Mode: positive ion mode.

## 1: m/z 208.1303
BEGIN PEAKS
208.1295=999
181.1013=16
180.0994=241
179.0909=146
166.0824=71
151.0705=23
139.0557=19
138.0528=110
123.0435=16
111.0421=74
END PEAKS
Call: Neutral losses: C2H4 to 180.0994, C3H6 to 166.0824. Retention 285 s. Collision energy 14.

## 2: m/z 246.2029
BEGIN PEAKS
246.2028=485 C13H28NO3+ (precursor)
188.0666=67
147.1129=27
146.0566=46
129.0883=128
128.1035=23
123.1140=63
103.0928=70
103.0739=59 C5H11O2+
102.0897=999 C5H12NO+
END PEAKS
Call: Likely formula C13H27NO3 ([M+H]+, ion C13H28NO3+). This scan alone may not settle the call. Retention 285 s. Collision energy 17.
Ranked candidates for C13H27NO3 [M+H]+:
  0.41 CC1(C)CC(OCCO)CC(C)(C)N1CCO
  0.59 other

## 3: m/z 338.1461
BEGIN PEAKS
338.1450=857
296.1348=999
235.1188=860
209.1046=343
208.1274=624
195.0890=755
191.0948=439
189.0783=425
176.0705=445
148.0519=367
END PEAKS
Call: Neutral losses: C2H2O to 296.1348, C5H7NO3 to 209.1046. Retention 286 s. Collision energy 25.

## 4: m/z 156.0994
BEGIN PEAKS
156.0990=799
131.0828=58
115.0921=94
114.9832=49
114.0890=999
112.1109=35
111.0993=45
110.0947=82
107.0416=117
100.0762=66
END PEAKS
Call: Neutral losses: C2H2O to 114.0890. Small ions: 110.0947 C7H12N+. Retention 289 s. Collision energy 10.

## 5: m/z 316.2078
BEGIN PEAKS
316.2093=49 C16H30NO5+ (precursor)
208.1277=148
180.0990=24
159.0785=54 C11H11O+
131.0836=40 C10H11+
128.1053=31
123.1143=262
115.0366=85
103.0926=58
102.0896=999 C5H12NO+
END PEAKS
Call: Ion formula probably C16H30NO5+. This spectrum alone may not be enough to confirm it. Retention 293 s. Collision energy 23.

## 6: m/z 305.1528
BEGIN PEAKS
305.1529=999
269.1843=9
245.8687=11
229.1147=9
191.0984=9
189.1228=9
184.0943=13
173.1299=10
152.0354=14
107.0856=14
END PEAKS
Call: Ion formula probably C12H26NaO7+. Another ion of the same compound would help confirm this. Retention 297 s. Collision energy 22.

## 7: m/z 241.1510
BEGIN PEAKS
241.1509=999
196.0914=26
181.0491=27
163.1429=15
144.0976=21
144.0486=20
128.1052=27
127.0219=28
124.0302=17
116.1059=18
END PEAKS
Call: Small ions: 163.1429 C7H19N2O2+. Retention 297 s. Collision energy 17.

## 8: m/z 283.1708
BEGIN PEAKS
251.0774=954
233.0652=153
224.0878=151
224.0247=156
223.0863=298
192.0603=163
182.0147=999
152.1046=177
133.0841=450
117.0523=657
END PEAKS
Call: Unknown. Retention 298 s. Collision energy 20.

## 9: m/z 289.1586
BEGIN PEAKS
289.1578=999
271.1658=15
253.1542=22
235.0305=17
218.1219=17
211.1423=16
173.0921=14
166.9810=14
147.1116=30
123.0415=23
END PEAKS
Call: Small ions: 147.1116 C6H15N2O2+. Retention 304 s. Collision energy 21.

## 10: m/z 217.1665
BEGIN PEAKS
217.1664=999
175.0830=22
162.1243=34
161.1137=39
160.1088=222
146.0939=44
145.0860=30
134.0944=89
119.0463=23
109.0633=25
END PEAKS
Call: Small ions: 134.0944 C9H12N+. Retention 305 s. Collision energy 15.

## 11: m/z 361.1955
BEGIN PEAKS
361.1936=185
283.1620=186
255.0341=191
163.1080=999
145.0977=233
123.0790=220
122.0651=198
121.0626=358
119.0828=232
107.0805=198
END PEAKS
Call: Small ions: 107.0805 C3H11N2O2+. Retention 305 s. Collision energy 26.

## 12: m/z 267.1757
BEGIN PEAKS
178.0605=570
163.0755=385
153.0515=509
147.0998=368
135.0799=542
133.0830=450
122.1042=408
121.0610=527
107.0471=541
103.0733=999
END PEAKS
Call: Small ions: 135.0799 C9H11O+. Retention 308 s. Collision energy 19.

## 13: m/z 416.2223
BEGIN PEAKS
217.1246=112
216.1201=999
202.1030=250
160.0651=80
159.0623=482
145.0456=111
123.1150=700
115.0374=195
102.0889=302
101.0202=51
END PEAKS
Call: Small ions: 123.1150 C9H15+, 115.0374 C5H7O3+. Retention 310 s. Collision energy 31.

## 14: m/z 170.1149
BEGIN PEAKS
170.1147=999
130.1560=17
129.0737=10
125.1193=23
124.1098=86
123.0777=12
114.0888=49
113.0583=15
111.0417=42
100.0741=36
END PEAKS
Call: Neutral losses: CH2O2 to 124.1098, C3H9N to 111.0417. Retention 310 s. Collision energy 11.

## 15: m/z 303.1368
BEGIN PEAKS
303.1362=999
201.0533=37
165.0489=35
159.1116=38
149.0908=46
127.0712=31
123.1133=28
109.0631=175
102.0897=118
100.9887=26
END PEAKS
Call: Small ions: 149.0908 C5H13N2O3+. Retention 311 s. Collision energy 22.

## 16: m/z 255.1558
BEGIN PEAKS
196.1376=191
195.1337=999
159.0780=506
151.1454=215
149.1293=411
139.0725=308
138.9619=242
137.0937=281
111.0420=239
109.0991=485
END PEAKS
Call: Ion formula probably C14H23O4+. This scan alone may not settle the call. Some main peaks are unassigned, so the spectrum may be mixed. Retention 312 s. Collision energy 18.

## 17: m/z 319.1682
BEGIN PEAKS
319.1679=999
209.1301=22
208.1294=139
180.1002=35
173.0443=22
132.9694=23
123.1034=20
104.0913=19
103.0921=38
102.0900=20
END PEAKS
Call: Not annotated. Retention 318 s. Collision energy 23.

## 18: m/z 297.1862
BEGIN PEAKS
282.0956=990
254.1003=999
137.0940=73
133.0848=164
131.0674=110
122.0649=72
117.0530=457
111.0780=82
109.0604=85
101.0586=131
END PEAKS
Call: No confident match or formula. Retention 319 s. Collision energy 21.

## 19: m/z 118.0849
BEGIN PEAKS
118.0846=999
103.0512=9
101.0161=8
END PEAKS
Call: Ion formula probably C5H12NO2+. Retention 321 s. Collision energy 7.

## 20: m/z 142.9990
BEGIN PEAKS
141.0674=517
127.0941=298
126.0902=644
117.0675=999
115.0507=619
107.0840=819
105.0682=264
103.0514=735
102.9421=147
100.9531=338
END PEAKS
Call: Neutral losses: C3H6 to 100.9531. Retention 322 s. Collision energy 9.

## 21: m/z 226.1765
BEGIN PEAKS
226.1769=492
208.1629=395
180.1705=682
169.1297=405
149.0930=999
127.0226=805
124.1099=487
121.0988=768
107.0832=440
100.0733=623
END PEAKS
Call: Neutral losses: CH2O2 to 180.1705. Retention 322 s. Collision energy 16.

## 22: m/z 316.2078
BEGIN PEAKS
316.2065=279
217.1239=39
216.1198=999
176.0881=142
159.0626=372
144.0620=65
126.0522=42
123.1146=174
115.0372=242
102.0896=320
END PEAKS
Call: Ion formula probably C16H30NO5+. This scan alone may not settle the call. Some main peaks are unassigned, so the spectrum may be mixed. Retention 324 s. Collision energy 23.

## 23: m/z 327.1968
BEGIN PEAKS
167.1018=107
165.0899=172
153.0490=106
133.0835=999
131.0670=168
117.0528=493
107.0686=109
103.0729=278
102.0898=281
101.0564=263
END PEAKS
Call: Ion formula probably C14H31O8+. This scan alone may not settle the call. Some main peaks are unassigned, so the spectrum may be mixed. Retention 325 s. Collision energy 24.

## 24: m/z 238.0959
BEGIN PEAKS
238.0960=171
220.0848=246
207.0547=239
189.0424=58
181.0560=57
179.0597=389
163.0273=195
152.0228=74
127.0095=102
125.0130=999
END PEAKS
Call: Neutral losses: H2O to 220.0848, CH5N to 207.0547. Retention 327 s. Collision energy 17.

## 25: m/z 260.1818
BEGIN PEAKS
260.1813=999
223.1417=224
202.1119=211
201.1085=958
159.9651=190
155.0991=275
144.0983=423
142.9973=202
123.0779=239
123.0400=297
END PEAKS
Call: Neutral losses: C3H9N to 201.1085. Retention 328 s. Collision energy 18.

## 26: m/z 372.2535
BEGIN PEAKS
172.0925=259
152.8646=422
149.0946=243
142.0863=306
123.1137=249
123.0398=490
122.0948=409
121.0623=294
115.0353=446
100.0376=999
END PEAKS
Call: Small ions: 122.0948 C8H12N+, 100.0376 C4H6NO2+. Retention 328 s. Collision energy 27.

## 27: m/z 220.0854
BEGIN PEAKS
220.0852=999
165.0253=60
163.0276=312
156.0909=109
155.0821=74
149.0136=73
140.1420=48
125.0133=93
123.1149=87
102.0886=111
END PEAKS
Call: No annotation. Retention 331 s. Collision energy 15.

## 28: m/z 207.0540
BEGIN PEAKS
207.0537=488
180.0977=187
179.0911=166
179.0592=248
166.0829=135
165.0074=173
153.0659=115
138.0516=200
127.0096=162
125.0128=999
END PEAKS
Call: Neutral losses: CO to 179.0592, C3H6 to 165.0074. Retention 331 s. Collision energy 14.1.

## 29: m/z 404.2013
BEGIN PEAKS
147.0639=29
129.0529=44 C6H9O3+
122.0658=62
121.0627=833
119.0470=35
111.0421=109 C6H7O2+
106.0720=83
105.0682=999 C8H9+
103.0376=33
102.0847=19
END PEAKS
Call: Ion formula probably C22H30NO6+. Another ion of the same compound would help confirm this. Retention 334 s. Collision energy 30.

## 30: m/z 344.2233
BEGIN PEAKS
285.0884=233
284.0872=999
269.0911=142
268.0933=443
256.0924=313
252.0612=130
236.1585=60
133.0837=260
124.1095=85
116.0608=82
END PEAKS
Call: Ion formula C14H34NO8+; adduct and structure open. This scan alone may not settle the call. Some main peaks are unassigned, so the spectrum may be mixed. Retention 335 s. Collision energy 25.

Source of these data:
Species: Homo sapiens
Acquired on: Agilent 6550 QTOF
This injection: material: follicular fluid; method: RPLC positive mode; clinical group: unexplained infertility; sample source: Follicular fluid; fertility status: UI
Study: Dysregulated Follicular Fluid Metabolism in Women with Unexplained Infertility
